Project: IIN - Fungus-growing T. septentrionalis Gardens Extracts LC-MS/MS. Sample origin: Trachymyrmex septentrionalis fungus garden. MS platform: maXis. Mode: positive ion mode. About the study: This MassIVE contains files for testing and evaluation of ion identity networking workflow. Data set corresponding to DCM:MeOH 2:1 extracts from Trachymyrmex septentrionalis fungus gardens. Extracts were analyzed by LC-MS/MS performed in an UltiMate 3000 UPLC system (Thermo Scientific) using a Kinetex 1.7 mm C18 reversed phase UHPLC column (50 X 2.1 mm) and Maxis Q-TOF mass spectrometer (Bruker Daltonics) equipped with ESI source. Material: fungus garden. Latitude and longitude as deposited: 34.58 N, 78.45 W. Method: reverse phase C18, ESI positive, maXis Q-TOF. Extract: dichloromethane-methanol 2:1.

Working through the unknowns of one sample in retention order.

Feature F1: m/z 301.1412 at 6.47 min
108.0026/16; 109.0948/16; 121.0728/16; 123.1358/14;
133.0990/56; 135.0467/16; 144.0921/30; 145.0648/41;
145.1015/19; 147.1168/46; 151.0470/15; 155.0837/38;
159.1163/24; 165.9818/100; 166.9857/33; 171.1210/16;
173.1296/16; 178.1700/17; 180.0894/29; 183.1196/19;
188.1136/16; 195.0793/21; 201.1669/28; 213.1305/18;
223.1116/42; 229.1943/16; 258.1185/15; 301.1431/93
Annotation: Best ion formula, uncertain: C16H22NaO4+. This ion alone may not settle the call.

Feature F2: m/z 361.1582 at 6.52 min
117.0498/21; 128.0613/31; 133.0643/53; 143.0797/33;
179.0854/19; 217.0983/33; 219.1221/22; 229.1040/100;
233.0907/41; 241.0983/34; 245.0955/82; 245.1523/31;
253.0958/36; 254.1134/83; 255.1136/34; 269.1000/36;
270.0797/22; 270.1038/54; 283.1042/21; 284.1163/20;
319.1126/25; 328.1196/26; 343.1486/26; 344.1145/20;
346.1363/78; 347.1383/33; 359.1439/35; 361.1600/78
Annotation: Formula candidates: C19H25N2O3S+ (87% of fragment height). If right, neutral C19H24N2O3S, [M+H]+. Under C19H25N2O3S+: assigned ions: 343.1486 C19H23N2O2S+, 319.1126 C16H19N2O3S+, 269.1000 C17H17OS+, 255.1136 C15H15N2O2+, 253.0958 C15H13N2O2+, 245.1523 C16H21O2+, 233.0907 C12H13N2O3+, 229.1040 C15H17S+, 217.0983 C12H13N2O2+, 133.0643 C9H9O+. Neutral losses: H2O to 343.1486, C3H6 to 319.1126.

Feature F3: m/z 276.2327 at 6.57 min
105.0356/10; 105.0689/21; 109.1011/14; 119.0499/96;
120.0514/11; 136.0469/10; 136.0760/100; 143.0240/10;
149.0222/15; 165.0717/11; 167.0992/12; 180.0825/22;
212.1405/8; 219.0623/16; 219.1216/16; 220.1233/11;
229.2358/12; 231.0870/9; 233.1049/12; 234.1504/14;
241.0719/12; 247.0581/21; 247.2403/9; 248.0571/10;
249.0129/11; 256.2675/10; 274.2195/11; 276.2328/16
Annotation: Best ion formula, uncertain: C18H30NO+. Confidence 0.57.
Annotated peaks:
276.2328 = C18H30NO+ precursor
136.0760 = C8H10NO+
119.0499 = C8H7O+
109.1011 = C8H13+
105.0689 = C8H9+
Chance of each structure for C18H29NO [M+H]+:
0.37 N-decyl-4-methylbenzamide, CCCCCCCCCCNC(=O)c1ccc(C)cc1
0.11 N-decyl-2-methylbenzamide, CCCCCCCCCCNC(=O)c1ccccc1C
0.52 something else

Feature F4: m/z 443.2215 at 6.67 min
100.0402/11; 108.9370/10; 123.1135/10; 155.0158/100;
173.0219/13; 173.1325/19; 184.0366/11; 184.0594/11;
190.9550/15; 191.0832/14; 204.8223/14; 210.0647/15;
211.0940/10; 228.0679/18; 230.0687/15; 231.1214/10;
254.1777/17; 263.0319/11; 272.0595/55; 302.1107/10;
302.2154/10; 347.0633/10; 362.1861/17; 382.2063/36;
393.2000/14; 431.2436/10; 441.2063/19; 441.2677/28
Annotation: Low-mass fragments fit 173.1325 C13H17+, 100.0402 C4H6NO2+.

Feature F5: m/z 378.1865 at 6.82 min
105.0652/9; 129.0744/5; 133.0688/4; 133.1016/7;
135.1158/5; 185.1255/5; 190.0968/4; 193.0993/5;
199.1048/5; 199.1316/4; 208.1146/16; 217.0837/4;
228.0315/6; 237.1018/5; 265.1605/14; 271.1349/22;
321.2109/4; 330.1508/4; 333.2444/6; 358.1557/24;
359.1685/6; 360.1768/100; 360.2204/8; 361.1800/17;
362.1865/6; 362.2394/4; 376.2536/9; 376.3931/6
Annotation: Neutral losses: H2O to 360.1768. Low-mass fragments fit 133.1016 C10H13+, 105.0652 C3H9N2O2+.

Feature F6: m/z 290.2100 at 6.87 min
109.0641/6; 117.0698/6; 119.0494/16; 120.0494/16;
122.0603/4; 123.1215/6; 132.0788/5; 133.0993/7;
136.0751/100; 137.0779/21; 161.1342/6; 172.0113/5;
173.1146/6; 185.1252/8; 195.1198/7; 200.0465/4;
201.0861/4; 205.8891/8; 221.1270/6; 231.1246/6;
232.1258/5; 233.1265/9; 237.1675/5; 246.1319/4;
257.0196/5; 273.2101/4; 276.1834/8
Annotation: Best ion formula, uncertain: C18H28NO2+. Confidence 0.54.
Annotated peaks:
136.0751 = C8H10NO+
122.0603 = C7H8NO+
119.0494 = C8H7O+
117.0698 = C9H9+
109.0641 = C7H9O+

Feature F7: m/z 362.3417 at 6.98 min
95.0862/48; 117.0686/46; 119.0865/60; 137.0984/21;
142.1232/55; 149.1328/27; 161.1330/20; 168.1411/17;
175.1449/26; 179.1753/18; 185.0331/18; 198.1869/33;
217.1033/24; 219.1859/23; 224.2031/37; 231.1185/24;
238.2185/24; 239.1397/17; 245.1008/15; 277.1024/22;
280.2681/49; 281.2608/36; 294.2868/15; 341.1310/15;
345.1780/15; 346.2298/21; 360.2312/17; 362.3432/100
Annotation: Best ion formula, uncertain: C24H44NO+. Much of the strong signal is not assigned to this ion.

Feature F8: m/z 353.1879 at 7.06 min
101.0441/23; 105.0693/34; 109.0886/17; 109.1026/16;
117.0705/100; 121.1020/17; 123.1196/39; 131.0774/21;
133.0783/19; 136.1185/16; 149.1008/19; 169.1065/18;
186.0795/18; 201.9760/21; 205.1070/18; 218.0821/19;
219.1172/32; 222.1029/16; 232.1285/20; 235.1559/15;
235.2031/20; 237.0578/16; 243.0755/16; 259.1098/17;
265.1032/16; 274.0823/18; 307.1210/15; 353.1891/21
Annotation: Low-mass fragments fit 121.1020 C9H13+, 117.0705 C9H9+.

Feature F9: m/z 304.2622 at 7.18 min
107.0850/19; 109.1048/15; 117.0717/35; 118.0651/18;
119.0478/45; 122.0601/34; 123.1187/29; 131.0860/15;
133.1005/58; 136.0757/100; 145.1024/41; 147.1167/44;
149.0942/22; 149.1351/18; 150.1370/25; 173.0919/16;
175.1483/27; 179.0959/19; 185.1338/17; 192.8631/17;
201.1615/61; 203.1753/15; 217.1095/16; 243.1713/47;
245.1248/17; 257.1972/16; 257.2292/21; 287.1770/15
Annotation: Best ion formula, uncertain: C20H34NO+. Much of the strong signal is not assigned to this ion.

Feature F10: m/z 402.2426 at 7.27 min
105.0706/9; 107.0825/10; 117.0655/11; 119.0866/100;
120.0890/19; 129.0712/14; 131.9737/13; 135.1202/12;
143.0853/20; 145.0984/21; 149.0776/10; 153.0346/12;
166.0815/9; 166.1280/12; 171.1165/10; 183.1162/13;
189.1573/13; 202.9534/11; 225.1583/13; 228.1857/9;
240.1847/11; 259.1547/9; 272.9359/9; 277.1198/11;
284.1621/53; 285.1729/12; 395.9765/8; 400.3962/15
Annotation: Low-mass fragments fit 143.0853 C11H11+, 119.0866 C9H11+, 105.0706 C8H9+.

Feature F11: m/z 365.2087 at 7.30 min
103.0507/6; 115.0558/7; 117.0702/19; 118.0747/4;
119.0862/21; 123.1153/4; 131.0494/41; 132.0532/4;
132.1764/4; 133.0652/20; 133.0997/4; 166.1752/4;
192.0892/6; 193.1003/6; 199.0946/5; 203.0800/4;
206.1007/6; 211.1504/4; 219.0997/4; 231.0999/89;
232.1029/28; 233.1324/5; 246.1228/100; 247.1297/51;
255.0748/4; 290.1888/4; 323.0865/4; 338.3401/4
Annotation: Low-mass fragments fit 119.0862 C9H11+, 117.0702 C9H9+.

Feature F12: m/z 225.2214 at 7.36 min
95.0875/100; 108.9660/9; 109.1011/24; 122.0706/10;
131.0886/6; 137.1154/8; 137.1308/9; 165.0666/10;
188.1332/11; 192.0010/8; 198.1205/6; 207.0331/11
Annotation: Best ion formula, uncertain: C15H29O+. This spectrum alone may not be enough to confirm it. Much of the strong signal is not assigned to this ion.

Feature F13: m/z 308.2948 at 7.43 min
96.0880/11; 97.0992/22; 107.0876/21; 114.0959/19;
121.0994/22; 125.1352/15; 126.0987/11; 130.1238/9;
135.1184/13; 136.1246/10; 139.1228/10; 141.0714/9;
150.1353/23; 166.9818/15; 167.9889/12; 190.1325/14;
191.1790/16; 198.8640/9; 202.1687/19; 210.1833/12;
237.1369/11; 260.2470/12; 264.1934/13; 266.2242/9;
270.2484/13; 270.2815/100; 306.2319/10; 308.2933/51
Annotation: Best ion formula, uncertain: C20H38NO+. This scan alone may not settle the call. Much of the strong signal is not assigned to this ion.

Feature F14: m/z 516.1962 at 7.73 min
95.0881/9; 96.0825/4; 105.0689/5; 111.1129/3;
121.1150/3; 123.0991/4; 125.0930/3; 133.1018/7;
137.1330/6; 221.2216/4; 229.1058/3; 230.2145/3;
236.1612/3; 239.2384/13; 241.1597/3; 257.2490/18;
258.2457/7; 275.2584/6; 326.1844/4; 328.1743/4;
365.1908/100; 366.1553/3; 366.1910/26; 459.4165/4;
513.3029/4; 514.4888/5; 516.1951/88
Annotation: Low-mass fragments fit 137.1330 C10H17+, 133.1018 C10H13+.

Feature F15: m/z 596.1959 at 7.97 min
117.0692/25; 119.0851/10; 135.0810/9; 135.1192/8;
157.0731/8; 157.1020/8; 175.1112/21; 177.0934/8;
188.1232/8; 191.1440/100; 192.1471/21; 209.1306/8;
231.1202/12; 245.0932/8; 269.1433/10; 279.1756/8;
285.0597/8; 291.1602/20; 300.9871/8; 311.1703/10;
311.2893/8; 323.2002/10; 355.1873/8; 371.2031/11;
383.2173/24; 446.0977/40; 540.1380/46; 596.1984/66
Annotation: Low-mass fragments fit 157.1020 C12H13+.

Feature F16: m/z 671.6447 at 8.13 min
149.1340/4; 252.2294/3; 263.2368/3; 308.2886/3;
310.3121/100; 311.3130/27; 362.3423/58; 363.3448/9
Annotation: Formula candidates: C44H83N2O2+ (49% of fragment height). Under C44H83N2O2+: peaks explained: 362.3423 C24H44NO+, 310.3121 C20H40NO+.

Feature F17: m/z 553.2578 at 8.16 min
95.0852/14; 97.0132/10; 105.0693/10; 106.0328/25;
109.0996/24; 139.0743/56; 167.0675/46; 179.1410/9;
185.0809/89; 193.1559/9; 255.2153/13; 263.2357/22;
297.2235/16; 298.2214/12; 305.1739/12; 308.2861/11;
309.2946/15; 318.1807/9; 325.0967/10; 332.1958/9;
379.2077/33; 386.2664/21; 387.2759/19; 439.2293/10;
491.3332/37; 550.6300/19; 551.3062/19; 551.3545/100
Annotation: Low-mass fragments fit 95.0852 C7H11+.

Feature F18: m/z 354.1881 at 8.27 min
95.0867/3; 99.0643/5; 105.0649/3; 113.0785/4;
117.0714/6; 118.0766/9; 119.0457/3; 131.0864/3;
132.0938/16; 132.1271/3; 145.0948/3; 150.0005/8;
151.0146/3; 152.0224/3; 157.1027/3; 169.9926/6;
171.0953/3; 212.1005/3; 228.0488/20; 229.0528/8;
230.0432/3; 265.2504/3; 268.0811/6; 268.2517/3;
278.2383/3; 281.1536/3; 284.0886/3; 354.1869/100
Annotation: Low-mass fragments fit 131.0864 C10H11+, 105.0649 C3H9N2O2+, 95.0867 C7H11+.

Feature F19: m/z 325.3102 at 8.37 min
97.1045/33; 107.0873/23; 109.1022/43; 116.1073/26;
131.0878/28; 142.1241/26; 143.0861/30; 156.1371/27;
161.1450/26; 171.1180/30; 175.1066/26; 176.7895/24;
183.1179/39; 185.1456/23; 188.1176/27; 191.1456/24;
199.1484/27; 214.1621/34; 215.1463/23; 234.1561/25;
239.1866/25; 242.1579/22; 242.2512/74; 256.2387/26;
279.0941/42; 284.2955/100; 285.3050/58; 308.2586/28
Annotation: Low-mass fragments fit 109.1022 C8H13+.
